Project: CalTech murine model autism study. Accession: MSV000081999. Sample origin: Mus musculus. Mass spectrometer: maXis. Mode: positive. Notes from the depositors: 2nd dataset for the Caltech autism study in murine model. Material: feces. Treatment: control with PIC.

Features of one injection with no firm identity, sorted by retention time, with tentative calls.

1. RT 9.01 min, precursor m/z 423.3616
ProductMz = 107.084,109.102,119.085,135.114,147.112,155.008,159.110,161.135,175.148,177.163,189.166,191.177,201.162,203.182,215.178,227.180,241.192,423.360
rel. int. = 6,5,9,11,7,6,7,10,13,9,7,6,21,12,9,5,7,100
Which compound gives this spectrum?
Best ion formula, uncertain: C30H47O+.

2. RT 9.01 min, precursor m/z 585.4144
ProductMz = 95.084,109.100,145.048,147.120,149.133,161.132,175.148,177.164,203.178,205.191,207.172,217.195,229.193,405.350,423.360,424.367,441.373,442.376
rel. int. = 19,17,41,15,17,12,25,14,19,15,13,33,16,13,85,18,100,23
annotation = -,C8H13+,C6H9O4+,-,-,C12H17+,-,-,C15H23+,-,C14H23O+,C16H25+,C17H25+,C30H45+,C30H47O+,C30H48O+•,C30H49O2+,-
What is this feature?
Best ion formula, uncertain: C36H57O6+. Estimated probability 0.86.

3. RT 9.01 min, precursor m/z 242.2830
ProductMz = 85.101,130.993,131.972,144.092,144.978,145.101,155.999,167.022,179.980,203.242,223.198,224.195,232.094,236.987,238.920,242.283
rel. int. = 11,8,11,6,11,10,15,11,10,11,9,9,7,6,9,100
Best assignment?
Composition C16H36N+; not identified further. This scan alone may not settle the call.

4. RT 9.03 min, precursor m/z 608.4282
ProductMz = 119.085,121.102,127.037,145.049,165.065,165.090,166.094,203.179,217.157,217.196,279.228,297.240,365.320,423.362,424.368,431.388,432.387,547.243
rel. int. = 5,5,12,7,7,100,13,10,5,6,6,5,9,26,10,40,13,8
annotation = C9H11+,-,-,C6H9O4+,-,C10H13O2+,-,C15H23+,C15H21O+,-,-,C18H33O3+,C27H41+,C30H47O+,-,C29H51O2+,-,-
Identity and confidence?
Best ion formula, uncertain: C38H58NO5+. Another ion of the same compound would help confirm this. Estimated probability 0.51.

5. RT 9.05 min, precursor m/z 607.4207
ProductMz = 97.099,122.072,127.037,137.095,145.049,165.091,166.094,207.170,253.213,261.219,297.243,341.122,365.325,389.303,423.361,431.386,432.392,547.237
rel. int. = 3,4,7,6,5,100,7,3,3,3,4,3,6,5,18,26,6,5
annotation = -,-,C6H7O3+,C9H13O+,C6H9O4+,C10H13O2+,-,-,-,-,-,-,-,C25H41O3+,C30H47O+,C29H51O2+,-,-
Best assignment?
Likely formula C35H58O8 ([M+H]+, ion C35H59O8+). Likely class: Prenol lipids. Estimated probability 0.75.
Ranked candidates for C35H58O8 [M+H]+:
- 20% Cc1c(C)c2c(c(C)c1OC1OC(C(=O)O)C(O)C(O)C1O)CCC(C)(CCCC(C)CCCC(C)CCCC(C)C)O2 (in silico)
- 80% other

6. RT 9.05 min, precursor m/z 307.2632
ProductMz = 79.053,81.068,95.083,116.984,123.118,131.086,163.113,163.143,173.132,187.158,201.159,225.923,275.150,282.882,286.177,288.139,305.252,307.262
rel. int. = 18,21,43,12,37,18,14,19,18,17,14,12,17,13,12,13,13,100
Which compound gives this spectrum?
Composition C20H35O2+; not identified further. This scan alone may not settle the call. Much of the strong signal is not assigned to this ion.

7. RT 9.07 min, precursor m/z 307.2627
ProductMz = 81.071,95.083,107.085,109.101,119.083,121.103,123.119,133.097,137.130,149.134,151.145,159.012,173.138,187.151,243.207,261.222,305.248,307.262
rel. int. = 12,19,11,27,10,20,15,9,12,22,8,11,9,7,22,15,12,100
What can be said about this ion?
Composition C20H35O2+; not identified further.

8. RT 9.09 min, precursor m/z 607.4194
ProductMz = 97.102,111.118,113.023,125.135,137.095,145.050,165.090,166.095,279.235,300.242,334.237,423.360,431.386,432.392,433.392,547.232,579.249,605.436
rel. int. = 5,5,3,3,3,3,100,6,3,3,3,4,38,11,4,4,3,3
annotation = -,-,-,-,-,-,C10H13O2+,-,-,-,-,C30H47O+,C29H51O2+,-,-,-,-,-
Annotation?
Likely formula C35H58O8 ([M+H]+, ion C35H59O8+). Estimated probability 0.77.
Ranked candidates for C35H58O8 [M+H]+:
- 20% Cc1c(C)c2c(c(C)c1OC1OC(C(=O)O)C(O)C(O)C1O)CCC(C)(CCCC(C)CCCC(C)CCCC(C)C)O2 (in silico)
- 80% other

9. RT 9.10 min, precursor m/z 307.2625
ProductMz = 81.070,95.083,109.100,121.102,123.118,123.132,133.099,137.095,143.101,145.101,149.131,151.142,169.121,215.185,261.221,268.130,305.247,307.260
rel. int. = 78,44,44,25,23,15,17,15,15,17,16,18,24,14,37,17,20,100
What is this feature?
Composition C20H35O2+; not identified further.

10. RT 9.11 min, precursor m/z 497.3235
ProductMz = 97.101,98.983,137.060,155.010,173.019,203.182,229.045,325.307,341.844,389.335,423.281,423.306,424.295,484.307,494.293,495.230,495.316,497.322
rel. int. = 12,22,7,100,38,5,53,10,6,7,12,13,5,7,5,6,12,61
annotation = C7H13+,H4O4P+,-,C3H8O5P+,C3H10O6P+,-,C6H14O7P+,C21H41O2+,-,-,-,-,-,-,-,-,-,precursor
Annotation?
Probably LPG O-18:1, C24H49O8P, as [M+H]+. Estimated probability 0.86.

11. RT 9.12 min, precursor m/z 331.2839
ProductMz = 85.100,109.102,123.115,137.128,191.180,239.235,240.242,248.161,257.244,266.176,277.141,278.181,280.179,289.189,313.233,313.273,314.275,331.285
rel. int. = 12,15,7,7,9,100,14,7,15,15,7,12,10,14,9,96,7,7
annotation = C6H13+,C8H13+,-,-,-,C16H31O+,-,-,-,-,-,-,-,-,-,C19H37O3+,-,precursor
What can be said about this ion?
A weak lead: MG 16:0, C19H38O4, [M+H]+. Estimated probability 0.58.

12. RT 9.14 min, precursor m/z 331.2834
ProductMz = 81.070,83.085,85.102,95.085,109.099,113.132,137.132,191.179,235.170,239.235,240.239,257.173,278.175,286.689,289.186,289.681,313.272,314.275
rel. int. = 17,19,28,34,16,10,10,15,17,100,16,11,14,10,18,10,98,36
annotation = C6H9+,C6H11+,-,C7H11+,-,C8H17+,C10H17+,-,-,C16H31O+,-,-,-,-,-,-,C19H37O3+,-
Annotation?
Likely formula C19H38O4 ([M+H]+, ion C19H39O4+). Estimated probability 0.79.

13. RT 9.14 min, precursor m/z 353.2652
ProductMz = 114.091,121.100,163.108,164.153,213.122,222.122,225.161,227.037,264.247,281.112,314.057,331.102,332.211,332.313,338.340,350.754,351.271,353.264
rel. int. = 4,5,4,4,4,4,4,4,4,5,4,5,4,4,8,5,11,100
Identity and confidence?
Composition C19H38NaO4+; not identified further. Another ion of the same compound would help confirm this.

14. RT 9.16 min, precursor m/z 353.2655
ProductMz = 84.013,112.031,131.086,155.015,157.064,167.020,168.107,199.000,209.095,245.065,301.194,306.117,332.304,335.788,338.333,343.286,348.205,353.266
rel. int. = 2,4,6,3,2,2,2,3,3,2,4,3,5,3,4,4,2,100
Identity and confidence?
Composition C19H38NaO4+; not identified further. Another ion of the same compound would help confirm this.

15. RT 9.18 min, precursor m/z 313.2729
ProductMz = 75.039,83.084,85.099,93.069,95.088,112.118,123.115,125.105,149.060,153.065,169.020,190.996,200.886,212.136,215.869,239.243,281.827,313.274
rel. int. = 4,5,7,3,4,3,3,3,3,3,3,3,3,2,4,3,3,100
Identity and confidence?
Best ion formula, uncertain: C19H37O3+. This scan alone may not settle the call.
